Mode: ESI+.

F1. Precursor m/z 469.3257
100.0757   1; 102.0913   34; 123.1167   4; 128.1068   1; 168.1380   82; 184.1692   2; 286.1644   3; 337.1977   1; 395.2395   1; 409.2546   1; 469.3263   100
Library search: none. Candidate ion formulas, none certain: C25H45N2O6+ (score 0.42, explains 87%). Retention 365 s.

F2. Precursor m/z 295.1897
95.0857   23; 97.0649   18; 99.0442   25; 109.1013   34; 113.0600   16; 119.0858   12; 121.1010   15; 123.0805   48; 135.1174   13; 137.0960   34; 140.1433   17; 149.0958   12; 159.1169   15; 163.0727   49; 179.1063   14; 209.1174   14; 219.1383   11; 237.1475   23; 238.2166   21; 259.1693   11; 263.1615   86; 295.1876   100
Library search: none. No confident formula. Mass differences fit 2 H2O to 259.1693. By mass alone: 159.1169 C12H15+, 140.1433 C9H18N+, 135.1174 C10H15+, 121.1010 C9H13+, 119.0858 C9H11+, 113.0600 C6H9O2+, 109.1013 C8H13+, 95.0857 C7H11+. Retention 361 s.

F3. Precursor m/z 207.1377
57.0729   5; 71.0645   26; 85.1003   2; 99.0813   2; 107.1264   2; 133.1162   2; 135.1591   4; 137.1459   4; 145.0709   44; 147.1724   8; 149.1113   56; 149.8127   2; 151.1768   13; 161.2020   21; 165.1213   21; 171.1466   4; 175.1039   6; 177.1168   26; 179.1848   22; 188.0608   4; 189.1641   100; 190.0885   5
Ion formula C13H19O2+; adduct and structure open. This scan alone may not settle the call. Some main peaks are unassigned, so the spectrum may be mixed. Retention 358 s.

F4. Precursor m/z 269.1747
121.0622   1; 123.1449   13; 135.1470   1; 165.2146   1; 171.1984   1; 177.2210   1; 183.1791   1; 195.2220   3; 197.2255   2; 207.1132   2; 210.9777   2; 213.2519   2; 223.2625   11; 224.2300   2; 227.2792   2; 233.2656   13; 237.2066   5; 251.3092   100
Ion formula C15H25O4+; adduct and structure open. This scan alone may not settle the call. Some main peaks are unassigned, so the spectrum may be mixed. Retention 357 s.

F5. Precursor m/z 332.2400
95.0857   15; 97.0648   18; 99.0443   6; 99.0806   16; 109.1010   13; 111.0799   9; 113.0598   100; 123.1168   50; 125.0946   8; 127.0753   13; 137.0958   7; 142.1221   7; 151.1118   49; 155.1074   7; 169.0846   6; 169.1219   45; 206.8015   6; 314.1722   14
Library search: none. No confident formula. By mass alone: 123.1168 C9H15+, 109.1010 C8H13+, 99.0443 C5H7O2+, 95.0857 C7H11+. Retention 353 s.

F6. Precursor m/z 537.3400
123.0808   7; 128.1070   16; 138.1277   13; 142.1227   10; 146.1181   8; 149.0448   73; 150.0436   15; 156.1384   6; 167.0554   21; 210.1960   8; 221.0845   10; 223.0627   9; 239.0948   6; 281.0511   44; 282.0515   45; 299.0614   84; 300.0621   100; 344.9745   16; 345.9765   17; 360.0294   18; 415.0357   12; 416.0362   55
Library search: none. No confident formula. By mass alone: 146.1181 C7H16NO2+, 138.1277 C9H16N+, 123.0808 C8H11O+. Retention 398 s.

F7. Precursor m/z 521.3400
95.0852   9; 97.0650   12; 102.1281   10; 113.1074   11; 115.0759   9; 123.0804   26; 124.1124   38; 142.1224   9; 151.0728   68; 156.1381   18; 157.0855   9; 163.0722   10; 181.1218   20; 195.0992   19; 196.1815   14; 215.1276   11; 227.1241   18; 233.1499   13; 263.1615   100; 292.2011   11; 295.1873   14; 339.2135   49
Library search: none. No confident formula. By mass alone: 124.1124 C8H14N+, 115.0759 C6H11O2+, 113.1074 C6H13N2+, 102.1281 C6H16N+, 97.0650 C6H9O+, 95.0852 C7H11+. Retention 396 s.

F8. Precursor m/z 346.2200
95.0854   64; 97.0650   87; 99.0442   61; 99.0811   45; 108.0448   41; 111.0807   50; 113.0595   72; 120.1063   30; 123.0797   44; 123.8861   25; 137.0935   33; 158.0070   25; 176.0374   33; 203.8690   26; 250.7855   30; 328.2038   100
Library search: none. No confident formula. By mass alone: 111.0807 C7H11O+, 108.0448 C6H6NO+, 99.0811 C6H11O+, 95.0854 C7H11+. Retention 362 s.

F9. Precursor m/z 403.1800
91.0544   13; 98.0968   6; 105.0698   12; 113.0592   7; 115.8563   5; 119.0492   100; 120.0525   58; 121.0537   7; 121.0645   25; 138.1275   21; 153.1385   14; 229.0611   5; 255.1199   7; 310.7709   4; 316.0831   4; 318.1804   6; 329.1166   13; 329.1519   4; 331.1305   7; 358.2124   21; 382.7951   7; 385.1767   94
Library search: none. No confident formula. By mass alone: 153.1385 C9H17N2+, 138.1275 C9H16N+, 105.0698 C8H9+, 98.0968 C6H12N+, 91.0544 C7H7+. Retention 396 s.

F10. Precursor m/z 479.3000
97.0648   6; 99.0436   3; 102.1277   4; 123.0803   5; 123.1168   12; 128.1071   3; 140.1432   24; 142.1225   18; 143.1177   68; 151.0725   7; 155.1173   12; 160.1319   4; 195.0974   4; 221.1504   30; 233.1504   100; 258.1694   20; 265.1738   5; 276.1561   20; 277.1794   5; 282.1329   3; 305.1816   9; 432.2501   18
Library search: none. No confident formula. By mass alone: 140.1432 C9H18N+, 123.1168 C9H15+. Retention 339 s.

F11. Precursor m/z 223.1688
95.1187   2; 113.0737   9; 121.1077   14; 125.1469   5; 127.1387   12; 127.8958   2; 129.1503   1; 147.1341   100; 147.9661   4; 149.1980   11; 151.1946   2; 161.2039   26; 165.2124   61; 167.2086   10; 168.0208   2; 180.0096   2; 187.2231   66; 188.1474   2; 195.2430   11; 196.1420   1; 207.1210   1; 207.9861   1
Tentative composition C14H23O2+. This scan alone may not settle the call. Some main peaks are unassigned, so the spectrum may be mixed. Retention 355 s.

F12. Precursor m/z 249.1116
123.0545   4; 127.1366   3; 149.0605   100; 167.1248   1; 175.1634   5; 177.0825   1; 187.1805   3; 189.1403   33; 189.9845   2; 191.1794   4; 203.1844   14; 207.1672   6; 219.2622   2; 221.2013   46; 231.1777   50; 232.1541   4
Tentative composition C14H17O4+. Some main peaks are unassigned, so the spectrum may be mixed. Retention 361 s.

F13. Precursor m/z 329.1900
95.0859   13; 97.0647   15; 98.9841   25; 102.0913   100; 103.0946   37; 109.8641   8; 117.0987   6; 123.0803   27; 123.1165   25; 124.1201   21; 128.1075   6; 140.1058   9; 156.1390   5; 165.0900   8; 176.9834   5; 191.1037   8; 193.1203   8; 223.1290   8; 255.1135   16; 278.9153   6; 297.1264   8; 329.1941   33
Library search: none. No confident formula. By mass alone: 156.1390 C9H18NO+, 128.1075 C7H14NO+, 123.1165 C9H15+, 95.0859 C7H11+. Retention 351 s.

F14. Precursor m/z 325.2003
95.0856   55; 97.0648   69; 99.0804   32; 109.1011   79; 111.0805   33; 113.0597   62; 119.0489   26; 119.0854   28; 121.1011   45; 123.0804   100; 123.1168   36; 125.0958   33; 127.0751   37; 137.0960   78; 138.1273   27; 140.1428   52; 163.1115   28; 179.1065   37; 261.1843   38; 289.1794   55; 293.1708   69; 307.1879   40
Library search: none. No confident formula. Mass differences fit 2 H2O to 289.1794, CH2O2 + H2O to 261.1843. By mass alone: 140.1428 C9H18N+, 138.1273 C9H16N+, 123.1168 C9H15+, 121.1011 C9H13+, 119.0854 C9H11+, 109.1011 C8H13+, 95.0856 C7H11+. Retention 366 s.

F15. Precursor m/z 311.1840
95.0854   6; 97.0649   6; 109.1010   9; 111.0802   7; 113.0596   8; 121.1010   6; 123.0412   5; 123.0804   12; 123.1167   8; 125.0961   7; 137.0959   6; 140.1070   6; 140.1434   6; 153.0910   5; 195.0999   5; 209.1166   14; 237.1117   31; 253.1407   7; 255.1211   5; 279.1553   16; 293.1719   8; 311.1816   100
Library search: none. No confident formula. Mass differences fit C4H8 to 255.1211. By mass alone: 140.1434 C9H18N+, 123.1167 C9H15+, 121.1010 C9H13+, 109.1010 C8H13+, 95.0854 C7H11+. Retention 351 s.

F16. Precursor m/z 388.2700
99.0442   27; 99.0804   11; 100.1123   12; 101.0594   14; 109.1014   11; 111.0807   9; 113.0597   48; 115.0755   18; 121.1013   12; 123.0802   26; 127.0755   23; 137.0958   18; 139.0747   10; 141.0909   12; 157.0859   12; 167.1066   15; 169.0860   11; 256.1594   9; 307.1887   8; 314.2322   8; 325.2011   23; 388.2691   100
Tentative composition C20H38NO6+. This spectrum alone may not be enough to confirm it. Retention 338 s.
Peak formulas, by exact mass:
  99.0442 C5H7O2+
  99.0804 C6H11O+
  101.0594 C5H9O2+
  109.1014 C8H13+
  111.0807 C7H11O+
  113.0597 C6H9O2+
  115.0755 C6H11O2+
  121.1013 C9H13+
  123.0802 C8H11O+
  127.0755 C7H11O2+
  137.0958 C9H13O+
  139.0747 C8H11O2+
  141.0909 C8H13O2+
  157.0859 C8H13O3+
  167.1066 C10H15O2+
  169.0860 C9H13O3+
  307.1887 C18H27O4+ loss of C2H11NO2
  314.2322 C17H32NO4+ loss of C3H6O2
  325.2011 C18H29O5+ loss of C2H9NO
  388.2691 precursor

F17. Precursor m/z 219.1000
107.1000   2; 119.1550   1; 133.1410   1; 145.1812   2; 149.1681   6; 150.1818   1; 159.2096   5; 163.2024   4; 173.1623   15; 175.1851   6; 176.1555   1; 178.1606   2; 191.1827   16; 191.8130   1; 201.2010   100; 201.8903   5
Ion formula C13H15O3+; adduct and structure open. This scan alone may not settle the call. Some main peaks are unassigned, so the spectrum may be mixed. Retention 392 s.

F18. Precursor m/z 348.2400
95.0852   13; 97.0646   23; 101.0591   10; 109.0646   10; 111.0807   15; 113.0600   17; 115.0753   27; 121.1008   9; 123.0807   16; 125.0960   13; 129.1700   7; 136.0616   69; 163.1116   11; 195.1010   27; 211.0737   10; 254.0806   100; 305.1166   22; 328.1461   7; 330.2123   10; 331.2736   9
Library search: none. No confident formula. By mass alone: 123.0807 C8H11O+, 121.1008 C9H13+, 113.0600 C6H9O2+, 111.0807 C7H11O+, 95.0852 C7H11+. Retention 346 s.

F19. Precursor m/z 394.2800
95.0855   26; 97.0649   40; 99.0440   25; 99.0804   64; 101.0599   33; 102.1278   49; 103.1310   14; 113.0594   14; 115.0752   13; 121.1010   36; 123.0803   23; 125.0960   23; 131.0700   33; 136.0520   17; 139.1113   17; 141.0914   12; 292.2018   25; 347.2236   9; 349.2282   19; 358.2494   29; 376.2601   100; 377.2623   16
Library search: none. No confident formula. By mass alone: 141.0914 C8H13O2+, 121.1010 C9H13+, 102.1278 C6H16N+, 101.0599 C5H9O2+, 95.0855 C7H11+. Retention 352 s.

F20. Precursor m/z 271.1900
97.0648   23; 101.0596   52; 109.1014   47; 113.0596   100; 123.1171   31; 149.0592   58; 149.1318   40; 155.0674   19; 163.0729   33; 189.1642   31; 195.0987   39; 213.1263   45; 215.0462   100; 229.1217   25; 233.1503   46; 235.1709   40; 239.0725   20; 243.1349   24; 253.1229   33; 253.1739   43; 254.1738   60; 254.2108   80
Tentative composition C15H27O4+. This spectrum alone may not be enough to confirm it. Retention 373 s.

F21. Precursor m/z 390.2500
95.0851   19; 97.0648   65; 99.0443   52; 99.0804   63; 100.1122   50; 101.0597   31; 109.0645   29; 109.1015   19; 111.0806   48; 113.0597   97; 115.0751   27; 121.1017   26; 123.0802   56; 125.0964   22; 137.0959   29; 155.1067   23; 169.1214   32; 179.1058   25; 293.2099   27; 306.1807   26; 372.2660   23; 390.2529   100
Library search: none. Candidate ion formulas, none certain: C19H36NO7+ (score 0.29, explains 96%). By mass alone: 125.0964 C8H13O+, 121.1017 C9H13+, 109.1015 C8H13+, 100.1122 C6H14N+, 99.0443 C5H7O2+, 95.0851 C7H11+. Retention 337 s.

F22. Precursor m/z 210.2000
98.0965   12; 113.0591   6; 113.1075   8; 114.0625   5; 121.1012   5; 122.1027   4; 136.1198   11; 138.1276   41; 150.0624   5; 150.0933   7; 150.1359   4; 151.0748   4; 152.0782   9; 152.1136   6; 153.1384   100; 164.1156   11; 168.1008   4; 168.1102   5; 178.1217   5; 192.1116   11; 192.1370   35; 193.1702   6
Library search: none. No confident formula. Retention 337 s.

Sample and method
Source: Homo sapiens
Acquired on: LTQ Orbitrap Velos
Study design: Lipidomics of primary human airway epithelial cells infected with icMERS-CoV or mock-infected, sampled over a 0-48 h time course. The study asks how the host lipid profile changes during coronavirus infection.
Treatment: mock infection
Time: 48 h
Method: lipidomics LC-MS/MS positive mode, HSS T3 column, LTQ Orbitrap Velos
Material: primary human airway epithelial cells
Study: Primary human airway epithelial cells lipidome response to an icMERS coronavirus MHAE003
